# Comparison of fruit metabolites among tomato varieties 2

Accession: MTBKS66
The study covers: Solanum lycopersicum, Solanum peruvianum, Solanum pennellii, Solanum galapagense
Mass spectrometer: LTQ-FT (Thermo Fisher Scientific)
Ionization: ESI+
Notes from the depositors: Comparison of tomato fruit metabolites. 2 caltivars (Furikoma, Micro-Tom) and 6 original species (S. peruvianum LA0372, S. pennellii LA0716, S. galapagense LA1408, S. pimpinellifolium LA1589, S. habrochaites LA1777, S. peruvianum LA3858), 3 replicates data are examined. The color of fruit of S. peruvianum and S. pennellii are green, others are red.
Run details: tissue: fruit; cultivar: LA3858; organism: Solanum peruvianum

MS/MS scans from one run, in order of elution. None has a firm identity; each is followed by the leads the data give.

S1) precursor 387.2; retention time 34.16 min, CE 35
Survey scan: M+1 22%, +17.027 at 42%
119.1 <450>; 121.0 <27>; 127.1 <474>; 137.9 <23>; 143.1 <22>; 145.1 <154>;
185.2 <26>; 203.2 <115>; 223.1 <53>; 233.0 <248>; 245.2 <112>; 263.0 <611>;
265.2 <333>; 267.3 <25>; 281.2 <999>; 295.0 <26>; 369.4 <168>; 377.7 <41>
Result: Best ion formula, uncertain: C22H27O6+.

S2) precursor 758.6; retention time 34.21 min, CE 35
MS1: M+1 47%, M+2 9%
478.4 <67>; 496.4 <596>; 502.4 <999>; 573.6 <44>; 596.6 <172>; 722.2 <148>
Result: Tentatively the lipid PC 34:2 (C42H80NO8P, [M+H]+). Estimated probability 0.52.

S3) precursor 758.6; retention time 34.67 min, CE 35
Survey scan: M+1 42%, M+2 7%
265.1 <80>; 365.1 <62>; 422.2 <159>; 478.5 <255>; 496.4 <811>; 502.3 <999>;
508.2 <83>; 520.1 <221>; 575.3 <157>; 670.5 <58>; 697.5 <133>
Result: Best ion formula, uncertain: C42H81NO8P+.
